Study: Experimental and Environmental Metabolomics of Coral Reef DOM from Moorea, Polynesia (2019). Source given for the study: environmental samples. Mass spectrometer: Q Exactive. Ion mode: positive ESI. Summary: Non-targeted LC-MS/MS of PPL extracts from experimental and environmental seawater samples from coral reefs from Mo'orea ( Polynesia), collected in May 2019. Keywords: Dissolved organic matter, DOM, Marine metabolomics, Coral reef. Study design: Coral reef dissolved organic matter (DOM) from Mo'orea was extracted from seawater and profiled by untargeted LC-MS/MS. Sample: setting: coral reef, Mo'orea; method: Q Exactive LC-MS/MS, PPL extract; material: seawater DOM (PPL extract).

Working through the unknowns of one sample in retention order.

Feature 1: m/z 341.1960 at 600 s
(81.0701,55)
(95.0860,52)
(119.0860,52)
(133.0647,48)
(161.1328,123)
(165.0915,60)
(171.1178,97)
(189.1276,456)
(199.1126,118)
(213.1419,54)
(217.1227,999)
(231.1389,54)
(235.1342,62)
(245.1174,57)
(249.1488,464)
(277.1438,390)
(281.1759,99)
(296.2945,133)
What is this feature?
C18H29O6+; most likely C18H28O6 as [M+H]+. No structure assigned. (p = 0.96).
Assigned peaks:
- 81.0701: C6H9+
- 95.0860: C7H11+
- 119.0860: C9H11+
- 133.0647: C9H9O+
- 161.1328: C12H17+
- 165.0915: C10H13O2+
- 171.1178: C13H15+
- 189.1276: C13H17O+
- 231.1389: C15H19O2+
- 235.1342: C14H19O3+
- 245.1174: C15H17O3+ loss of C3H12O3
- 249.1488: C15H21O3+ loss of C3H8O3
- 277.1438: C16H21O4+ loss of C2H8O2
- 281.1759: C16H25O4+ loss of C2H4O2

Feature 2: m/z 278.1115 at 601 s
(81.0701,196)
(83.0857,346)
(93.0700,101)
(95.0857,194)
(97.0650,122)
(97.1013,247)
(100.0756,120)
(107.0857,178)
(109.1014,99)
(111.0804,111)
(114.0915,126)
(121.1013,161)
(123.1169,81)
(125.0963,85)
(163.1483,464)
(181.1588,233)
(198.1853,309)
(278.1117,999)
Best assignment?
C12H25BrNO+; most likely C12H24BrNO as [M+H]+. No structure assigned. (p = 0.70).
Assigned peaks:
- 81.0701: C6H9+
- 83.0857: C6H11+
- 93.0700: C7H9+
- 95.0857: C7H11+
- 97.0650: C6H9O+
- 97.1013: C7H13+
- 100.0756: C5H10NO+
- 107.0857: C8H11+
- 109.1014: C8H13+
- 111.0804: C7H11O+
- 114.0915: C6H12NO+
- 121.1013: C9H13+
- 123.1169: C9H15+
- 125.0963: C8H13O+
- 198.1853: C12H24NO+ loss of HBr
- 278.1117: precursor
Possible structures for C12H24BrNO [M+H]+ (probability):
- 12-bromododecanamide, NC(=O)CCCCCCCCCCCBr, p=37%
- other, p=63%

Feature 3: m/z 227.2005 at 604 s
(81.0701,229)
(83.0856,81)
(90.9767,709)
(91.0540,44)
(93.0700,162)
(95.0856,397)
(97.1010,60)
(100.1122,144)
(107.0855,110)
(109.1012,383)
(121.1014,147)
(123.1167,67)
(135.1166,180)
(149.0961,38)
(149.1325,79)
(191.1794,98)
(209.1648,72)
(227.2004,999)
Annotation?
C14H27O2+; most likely C14H26O2 as [M+H]+. No structure assigned. (p = 0.95).
Assigned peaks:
- 81.0701: C6H9+
- 83.0856: C6H11+
- 91.0540: C7H7+
- 93.0700: C7H9+
- 95.0856: C7H11+
- 97.1010: C7H13+
- 107.0855: C8H11+
- 109.1012: C8H13+
- 121.1014: C9H13+
- 123.1167: C9H15+
- 149.1325: C11H17+ loss of C3H10O2
- 191.1794: C14H23+ loss of 2 H2O
- 227.2004: precursor

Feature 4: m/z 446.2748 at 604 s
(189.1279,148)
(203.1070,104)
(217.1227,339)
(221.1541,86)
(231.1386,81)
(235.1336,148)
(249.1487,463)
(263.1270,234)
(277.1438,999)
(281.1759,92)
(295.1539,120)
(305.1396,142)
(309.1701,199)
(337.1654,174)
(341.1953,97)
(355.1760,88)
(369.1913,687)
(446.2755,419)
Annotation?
Ion formula probably C22H40NO8+. This ion alone may not settle the call. Some main peaks are unassigned, so the spectrum may be mixed.

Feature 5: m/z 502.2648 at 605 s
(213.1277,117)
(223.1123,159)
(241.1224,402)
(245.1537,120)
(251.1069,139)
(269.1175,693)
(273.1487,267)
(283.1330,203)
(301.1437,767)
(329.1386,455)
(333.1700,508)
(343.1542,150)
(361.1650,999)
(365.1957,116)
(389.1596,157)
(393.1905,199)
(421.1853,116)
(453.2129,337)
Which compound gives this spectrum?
C24H40NO10+; most likely C24H36O10 as [M+NH4]+. No structure assigned. Some main peaks are unassigned, so the spectrum may be mixed.

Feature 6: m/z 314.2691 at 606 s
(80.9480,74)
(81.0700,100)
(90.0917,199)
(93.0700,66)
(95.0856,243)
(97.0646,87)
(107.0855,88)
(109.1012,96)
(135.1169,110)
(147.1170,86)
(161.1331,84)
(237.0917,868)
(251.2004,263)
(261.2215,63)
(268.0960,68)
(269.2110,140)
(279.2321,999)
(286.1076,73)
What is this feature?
C18H36NO3+; most likely C18H32O3 as [M+NH4]+. No structure assigned. (p = 0.72).
Assigned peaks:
- 81.0700: C6H9+
- 93.0700: C7H9+
- 95.0856: C7H11+
- 97.0646: C6H9O+
- 107.0855: C8H11+
- 109.1012: C8H13+
- 135.1169: C10H15+
- 147.1170: C11H15+
- 161.1331: C12H17+
- 251.2004: C16H27O2+ loss of C2H9NO
- 261.2215: C18H29O+ loss of 2 H2O + NH3
- 269.2110: C16H29O3+ loss of C2H7N
- 279.2321: C18H31O2+ loss of H2O + NH3

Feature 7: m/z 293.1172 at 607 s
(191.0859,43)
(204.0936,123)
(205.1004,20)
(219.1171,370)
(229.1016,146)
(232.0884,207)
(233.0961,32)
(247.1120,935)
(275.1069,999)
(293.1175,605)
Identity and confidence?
C19H17O3+; most likely C19H16O3 as [M+H]+. No structure assigned. (p = 0.85).
Assigned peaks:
- 191.0859: C15H11+
- 204.0936: C16H12+•
- 219.1171: C17H15+ loss of C2H2O3
- 229.1016: C18H13+ loss of CH2O2 + H2O
- 232.0884: C17H12O+•
- 247.1120: C18H15O+ loss of CH2O2
- 275.1069: C19H15O2+ loss of H2O
- 293.1175: precursor

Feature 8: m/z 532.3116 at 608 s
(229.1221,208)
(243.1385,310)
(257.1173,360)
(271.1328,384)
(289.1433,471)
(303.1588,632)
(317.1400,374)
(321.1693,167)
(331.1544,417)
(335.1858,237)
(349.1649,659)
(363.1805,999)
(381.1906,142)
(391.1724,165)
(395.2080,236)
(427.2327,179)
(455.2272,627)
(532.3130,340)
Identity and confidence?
Ion formula probably C26H46NO10+. This scan alone may not settle the call. Some main peaks are unassigned, so the spectrum may be mixed.

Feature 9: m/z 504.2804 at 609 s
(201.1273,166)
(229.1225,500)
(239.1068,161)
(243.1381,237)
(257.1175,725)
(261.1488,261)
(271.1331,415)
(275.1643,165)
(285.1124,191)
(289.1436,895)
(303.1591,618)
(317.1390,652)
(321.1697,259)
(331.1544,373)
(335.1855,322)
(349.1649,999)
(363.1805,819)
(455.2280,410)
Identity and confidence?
Ion formula probably C24H42NO10+. This scan alone may not settle the call. Some main peaks are unassigned, so the spectrum may be mixed.

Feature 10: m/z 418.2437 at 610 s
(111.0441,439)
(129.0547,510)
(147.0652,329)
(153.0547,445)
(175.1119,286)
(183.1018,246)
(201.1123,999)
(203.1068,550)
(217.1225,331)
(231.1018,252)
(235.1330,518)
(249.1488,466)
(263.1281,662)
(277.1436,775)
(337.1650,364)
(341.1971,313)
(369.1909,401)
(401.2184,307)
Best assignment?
Ion formula probably C20H36NO8+. (p = 0.71).
Assigned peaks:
- 111.0441: C6H7O2+
- 129.0547: C6H9O3+
- 147.0652: C6H11O4+
- 153.0547: C8H9O3+
- 175.1119: C12H15O+
- 183.1018: C10H15O3+
- 201.1123: C10H17O4+
- 203.1068: C13H15O2+
- 217.1225: C14H17O2+
- 337.1650: C18H25O6+ loss of C2H11NO2
- 341.1971: C18H29O6+ loss of C2H7NO2
- 369.1909: C19H29O7+ loss of CH7NO
- 401.2184: C20H33O8+ loss of NH3

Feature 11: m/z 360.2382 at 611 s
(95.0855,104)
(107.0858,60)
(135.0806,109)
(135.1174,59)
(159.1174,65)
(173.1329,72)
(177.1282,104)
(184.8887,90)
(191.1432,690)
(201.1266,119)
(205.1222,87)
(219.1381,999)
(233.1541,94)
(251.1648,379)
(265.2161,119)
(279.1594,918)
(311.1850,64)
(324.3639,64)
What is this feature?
C18H34NO6+; most likely C18H30O6 as [M+NH4]+. No structure assigned. (p = 0.99).
Assigned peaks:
- 95.0855: C7H11+
- 107.0858: C8H11+
- 135.0806: C9H11O+
- 135.1174: C10H15+
- 159.1174: C12H15+
- 173.1329: C13H17+
- 177.1282: C12H17O+
- 191.1432: C13H19O+
- 233.1541: C15H21O2+
- 251.1648: C15H23O3+
- 265.2161: C17H29O2+ loss of CH5NO4
- 279.1594: C16H23O4+ loss of C2H11NO2
- 311.1850: C17H27O5+ loss of CH7NO

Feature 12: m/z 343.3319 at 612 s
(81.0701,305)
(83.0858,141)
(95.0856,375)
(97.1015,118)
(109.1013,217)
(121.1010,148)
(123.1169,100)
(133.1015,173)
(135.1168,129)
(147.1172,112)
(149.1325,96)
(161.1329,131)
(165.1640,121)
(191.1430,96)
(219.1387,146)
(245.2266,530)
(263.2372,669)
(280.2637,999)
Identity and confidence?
Small ions: 165.1640 C12H21+, 135.1168 C10H15+, 133.1015 C10H13+, 123.1169 C9H15+, 121.1010 C9H13+, 109.1013 C8H13+, 97.1015 C7H13+, 95.0856 C7H11+, 83.0858 C6H11+, 81.0701 C6H9+. Tentative formulas, best first: C20H43N2O2+ (72% of fragment height). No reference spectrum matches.

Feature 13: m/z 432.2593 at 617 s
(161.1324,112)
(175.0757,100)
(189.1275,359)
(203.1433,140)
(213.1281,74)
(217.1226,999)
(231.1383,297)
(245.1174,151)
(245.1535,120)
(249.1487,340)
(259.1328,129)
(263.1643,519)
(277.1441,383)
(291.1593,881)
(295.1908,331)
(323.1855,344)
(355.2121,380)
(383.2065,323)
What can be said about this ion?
Ion formula probably C21H38NO8+. (p = 0.56).
Assigned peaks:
- 161.1324: C12H17+
- 175.0757: C11H11O2+
- 189.1275: C13H17O+
- 203.1433: C14H19O+
- 213.1281: C15H17O+
- 217.1226: C14H17O2+
- 231.1383: C15H19O2+
- 295.1908: C17H27O4+
- 323.1855: C18H27O5+
- 355.2121: C19H31O6+ loss of C2H7NO2
- 383.2065: C20H31O7+ loss of CH7NO

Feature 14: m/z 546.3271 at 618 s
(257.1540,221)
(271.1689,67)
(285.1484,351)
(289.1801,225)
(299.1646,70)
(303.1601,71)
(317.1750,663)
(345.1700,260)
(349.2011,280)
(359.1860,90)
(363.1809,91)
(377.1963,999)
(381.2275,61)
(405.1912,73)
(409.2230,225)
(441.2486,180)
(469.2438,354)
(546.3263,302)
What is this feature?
Ion formula probably C27H48NO10+. Some main peaks are unassigned, so the spectrum may be mixed.

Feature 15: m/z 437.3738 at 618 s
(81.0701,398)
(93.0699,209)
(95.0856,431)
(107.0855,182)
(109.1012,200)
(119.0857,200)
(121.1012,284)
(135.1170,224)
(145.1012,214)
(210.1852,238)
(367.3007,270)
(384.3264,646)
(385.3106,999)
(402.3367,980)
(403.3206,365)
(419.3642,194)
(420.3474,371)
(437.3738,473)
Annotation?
Precursor loses NH3 to 420.3474, H2O to 419.3642, H2O + NH3 to 402.3367. Tentative formulas, best first: C26H49N2O3+ (81% of fragment height). The first would be C26H48N2O3 as [M+H]+. Assuming C26H49N2O3+: fragments: 420.3474 C26H46NO3+, 419.3642 C26H47N2O2+, 402.3367 C26H44NO2+, 384.3264 C26H42NO+, 210.1852 C13H24NO+, 145.1012 C11H13+, 135.1170 C10H15+, 121.1012 C9H13+, 119.0857 C9H11+, 109.1012 C8H13+, 107.0855 C8H11+, 95.0856 C7H11+, 93.0699 C7H9+, 81.0701 C6H9+. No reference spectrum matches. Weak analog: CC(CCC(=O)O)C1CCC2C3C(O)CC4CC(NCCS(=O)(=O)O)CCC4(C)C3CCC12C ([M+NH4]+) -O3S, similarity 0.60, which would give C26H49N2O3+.
